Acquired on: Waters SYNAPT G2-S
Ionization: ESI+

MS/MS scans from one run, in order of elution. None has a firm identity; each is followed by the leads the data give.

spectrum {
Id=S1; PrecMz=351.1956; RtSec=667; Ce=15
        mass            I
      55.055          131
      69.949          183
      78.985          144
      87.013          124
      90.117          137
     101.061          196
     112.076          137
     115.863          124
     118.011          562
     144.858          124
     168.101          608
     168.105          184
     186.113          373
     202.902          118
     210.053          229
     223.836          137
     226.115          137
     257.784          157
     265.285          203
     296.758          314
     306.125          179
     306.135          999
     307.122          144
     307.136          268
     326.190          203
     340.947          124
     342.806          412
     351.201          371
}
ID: Losses from the precursor: C2H7N to 306.135. No confident formula. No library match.

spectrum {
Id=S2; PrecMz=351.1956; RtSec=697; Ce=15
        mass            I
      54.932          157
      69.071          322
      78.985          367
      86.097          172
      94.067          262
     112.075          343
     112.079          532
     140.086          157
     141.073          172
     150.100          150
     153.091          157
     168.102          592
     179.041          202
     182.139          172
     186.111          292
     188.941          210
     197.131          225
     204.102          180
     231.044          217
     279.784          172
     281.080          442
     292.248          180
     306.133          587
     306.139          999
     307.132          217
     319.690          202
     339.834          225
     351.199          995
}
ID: Losses from the precursor: C2H7N to 306.139. No confident formula. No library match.

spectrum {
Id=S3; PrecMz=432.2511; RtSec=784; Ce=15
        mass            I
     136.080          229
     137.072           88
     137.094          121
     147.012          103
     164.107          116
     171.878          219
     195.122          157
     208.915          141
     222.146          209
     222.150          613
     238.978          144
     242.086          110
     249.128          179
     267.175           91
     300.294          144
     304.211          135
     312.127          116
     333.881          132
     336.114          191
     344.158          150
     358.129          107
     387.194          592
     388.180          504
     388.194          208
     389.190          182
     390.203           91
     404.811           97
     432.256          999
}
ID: Losses from the precursor: C3H6 to 390.203, C2H7N to 387.194. No confident formula. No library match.

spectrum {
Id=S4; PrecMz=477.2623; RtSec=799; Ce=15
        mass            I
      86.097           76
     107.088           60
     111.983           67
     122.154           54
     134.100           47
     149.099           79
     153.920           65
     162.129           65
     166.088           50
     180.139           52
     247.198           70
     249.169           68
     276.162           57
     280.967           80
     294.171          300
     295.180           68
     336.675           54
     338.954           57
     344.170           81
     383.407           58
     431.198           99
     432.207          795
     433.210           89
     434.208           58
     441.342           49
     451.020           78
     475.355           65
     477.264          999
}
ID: Losses from the precursor: C2H7N to 432.207. No confident formula. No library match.

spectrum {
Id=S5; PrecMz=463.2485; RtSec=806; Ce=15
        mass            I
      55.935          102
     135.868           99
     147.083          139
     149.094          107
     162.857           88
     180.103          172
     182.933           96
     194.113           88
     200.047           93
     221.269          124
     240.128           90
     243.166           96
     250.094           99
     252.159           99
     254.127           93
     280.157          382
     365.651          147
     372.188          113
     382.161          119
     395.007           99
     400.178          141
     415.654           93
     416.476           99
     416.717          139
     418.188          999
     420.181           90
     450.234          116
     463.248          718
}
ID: Losses from the precursor: C2H7N to 418.188, C3H9NO2 to 372.188. No confident formula. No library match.

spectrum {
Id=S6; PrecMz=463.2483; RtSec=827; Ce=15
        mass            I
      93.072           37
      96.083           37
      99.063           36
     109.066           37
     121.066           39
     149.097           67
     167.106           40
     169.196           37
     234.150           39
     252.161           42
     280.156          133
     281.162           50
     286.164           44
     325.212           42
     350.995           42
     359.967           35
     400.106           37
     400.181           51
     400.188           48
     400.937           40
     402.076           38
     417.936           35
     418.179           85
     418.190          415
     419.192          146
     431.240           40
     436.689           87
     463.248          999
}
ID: Losses from the precursor: C2H7N to 418.190. No confident formula. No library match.

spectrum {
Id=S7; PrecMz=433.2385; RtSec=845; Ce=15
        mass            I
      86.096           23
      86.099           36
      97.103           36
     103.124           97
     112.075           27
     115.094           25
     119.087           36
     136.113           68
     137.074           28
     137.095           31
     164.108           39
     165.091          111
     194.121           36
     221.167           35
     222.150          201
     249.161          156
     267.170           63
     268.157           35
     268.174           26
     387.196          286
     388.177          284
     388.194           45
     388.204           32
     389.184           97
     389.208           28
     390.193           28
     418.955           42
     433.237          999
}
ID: Losses from the precursor: C2H7N to 388.177, C2H6O to 387.196. No confident formula. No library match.

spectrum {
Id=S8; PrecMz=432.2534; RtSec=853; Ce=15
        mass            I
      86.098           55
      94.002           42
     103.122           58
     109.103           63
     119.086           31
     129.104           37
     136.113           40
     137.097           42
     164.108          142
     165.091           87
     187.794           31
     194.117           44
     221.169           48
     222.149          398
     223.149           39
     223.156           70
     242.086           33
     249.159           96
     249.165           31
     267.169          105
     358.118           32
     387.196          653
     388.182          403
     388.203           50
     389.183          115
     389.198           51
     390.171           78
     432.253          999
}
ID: Losses from the precursor: C2H7N to 387.196. No confident formula. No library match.

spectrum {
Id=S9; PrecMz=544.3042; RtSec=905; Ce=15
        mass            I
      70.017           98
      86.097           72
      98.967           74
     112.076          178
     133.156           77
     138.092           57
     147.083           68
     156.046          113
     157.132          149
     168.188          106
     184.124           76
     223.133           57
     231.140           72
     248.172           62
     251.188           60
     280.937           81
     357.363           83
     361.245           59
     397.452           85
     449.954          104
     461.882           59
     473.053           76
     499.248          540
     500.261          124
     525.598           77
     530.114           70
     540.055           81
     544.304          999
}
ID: Losses from the precursor: C2H7N to 499.248. No confident formula. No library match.

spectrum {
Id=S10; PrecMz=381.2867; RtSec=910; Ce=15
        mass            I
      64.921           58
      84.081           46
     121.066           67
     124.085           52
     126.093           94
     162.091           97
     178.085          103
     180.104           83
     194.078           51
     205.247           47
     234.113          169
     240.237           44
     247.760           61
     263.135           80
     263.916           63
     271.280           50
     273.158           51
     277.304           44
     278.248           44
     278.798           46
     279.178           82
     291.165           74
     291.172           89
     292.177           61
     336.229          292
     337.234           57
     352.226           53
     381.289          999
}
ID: Losses from the precursor: C2H7N to 336.229. No confident formula. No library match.

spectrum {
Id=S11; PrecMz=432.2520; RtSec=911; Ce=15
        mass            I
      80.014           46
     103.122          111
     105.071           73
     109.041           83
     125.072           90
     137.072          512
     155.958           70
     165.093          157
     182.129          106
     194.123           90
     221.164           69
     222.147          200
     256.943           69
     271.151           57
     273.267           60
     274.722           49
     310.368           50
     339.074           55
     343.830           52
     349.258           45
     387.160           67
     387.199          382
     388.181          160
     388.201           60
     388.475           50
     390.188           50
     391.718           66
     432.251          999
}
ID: No confident formula. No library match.

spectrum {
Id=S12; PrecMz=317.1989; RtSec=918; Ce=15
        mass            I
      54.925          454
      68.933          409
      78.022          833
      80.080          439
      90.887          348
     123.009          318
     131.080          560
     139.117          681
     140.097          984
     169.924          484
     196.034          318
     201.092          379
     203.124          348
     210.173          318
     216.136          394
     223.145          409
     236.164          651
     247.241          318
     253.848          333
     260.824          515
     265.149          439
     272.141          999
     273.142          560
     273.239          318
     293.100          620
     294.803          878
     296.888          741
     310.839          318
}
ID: Losses from the precursor: C2H7N to 272.141. No confident formula. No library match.

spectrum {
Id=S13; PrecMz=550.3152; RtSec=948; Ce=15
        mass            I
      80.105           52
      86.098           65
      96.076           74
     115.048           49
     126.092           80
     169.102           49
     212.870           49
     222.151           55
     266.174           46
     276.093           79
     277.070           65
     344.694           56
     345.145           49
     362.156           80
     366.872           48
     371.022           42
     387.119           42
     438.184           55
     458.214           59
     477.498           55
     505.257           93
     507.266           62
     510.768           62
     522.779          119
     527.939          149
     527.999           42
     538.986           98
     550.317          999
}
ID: Losses from the precursor: C2H7N to 505.257. No confident formula. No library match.

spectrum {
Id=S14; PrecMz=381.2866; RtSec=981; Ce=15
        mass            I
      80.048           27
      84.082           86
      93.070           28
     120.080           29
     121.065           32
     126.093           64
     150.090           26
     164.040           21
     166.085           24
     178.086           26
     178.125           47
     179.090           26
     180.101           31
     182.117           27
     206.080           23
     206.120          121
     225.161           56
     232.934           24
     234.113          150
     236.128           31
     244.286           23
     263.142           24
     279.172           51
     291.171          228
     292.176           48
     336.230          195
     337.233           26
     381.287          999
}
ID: Losses from the precursor: C2H7N to 336.230. No confident formula. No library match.

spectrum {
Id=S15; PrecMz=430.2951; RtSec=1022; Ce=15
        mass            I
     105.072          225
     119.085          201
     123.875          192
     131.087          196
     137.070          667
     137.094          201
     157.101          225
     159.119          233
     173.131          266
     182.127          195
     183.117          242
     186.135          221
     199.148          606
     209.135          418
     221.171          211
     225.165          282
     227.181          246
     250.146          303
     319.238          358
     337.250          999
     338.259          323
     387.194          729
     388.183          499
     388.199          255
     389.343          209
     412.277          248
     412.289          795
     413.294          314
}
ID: Composition C26H40NO4+; not identified further. This ion alone may not settle the call. Some main peaks are unassigned, so the spectrum may be mixed.

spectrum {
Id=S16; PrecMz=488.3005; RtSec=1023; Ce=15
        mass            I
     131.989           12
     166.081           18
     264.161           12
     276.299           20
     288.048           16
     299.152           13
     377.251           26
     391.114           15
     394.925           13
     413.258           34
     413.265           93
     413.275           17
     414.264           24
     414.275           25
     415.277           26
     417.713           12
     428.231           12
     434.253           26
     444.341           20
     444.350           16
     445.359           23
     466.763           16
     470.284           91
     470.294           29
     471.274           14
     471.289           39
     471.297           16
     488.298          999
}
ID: Ion formula probably C26H43NNaO6+. A better scan would help confirm this.
Assigned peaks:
- 488.298 = precursor
- 471.274 = C26H40NaO6+ (NH3 lost)
- 470.284 = C26H41NNaO5+ (H2O lost)
- 415.277 = C24H40NaO4+ (C2H3NO2 lost)
- 413.265 = C24H38NaO4+ (C2H5NO2 lost)
- 264.161 = C15H22NO3+
- 166.081 = C7H13NNaO2+
- 131.989 = CH3NNaO5+

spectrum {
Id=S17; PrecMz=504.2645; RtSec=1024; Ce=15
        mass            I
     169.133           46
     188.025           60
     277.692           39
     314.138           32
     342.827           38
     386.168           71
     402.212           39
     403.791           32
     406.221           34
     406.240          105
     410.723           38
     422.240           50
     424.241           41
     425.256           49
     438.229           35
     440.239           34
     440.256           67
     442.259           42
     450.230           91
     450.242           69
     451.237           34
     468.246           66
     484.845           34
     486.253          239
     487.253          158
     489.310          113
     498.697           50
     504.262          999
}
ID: Losses from the precursor: H2O to 486.253, 2 H2O to 468.246, 3 H2O to 450.230. No confident formula. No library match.

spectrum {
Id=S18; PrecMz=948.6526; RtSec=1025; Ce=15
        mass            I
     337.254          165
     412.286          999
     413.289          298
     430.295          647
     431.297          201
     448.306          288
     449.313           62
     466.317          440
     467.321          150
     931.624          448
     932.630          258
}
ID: Tentatively glycocholic acid, CC(CCC(=O)NCC(=O)O)C1CCC2C3C(O)CC4CC(O)CCC4(C)C3CC(O)C12C (C26H43NO6, [2M+NH4]+). Likely class: Steroids and steroid derivatives. This ion alone may not settle the call.
Assigned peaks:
- 931.624 = C52H87N2O12+ (NH3 lost)
- 448.306 = C26H42NO5+
- 430.295 = C26H40NO4+

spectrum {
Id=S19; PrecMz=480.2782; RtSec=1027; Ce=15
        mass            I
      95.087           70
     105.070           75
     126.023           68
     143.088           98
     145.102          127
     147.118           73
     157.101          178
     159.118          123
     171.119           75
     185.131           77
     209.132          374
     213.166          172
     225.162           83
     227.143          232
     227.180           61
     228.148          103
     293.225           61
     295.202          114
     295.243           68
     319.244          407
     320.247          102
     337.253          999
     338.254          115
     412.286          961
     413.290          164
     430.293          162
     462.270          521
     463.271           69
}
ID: Ion formula probably C26H42NO5S+. May be an in-source fragment.
Assigned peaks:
- 462.270 = C26H40NO4S+ (H2O lost)
- 430.293 = C26H40NO4+ (H2OS lost)
- 295.202 = C21H27O+
- 225.162 = C17H21+
- 213.166 = C13H25S+
- 209.132 = C16H17+
- 185.131 = C14H17+
- 171.119 = C10H19S+
- 157.101 = C12H13+
- 147.118 = C8H19S+
- 143.088 = C8H15S+
- 126.023 = C2H8NO3S+
- 105.070 = C8H9+
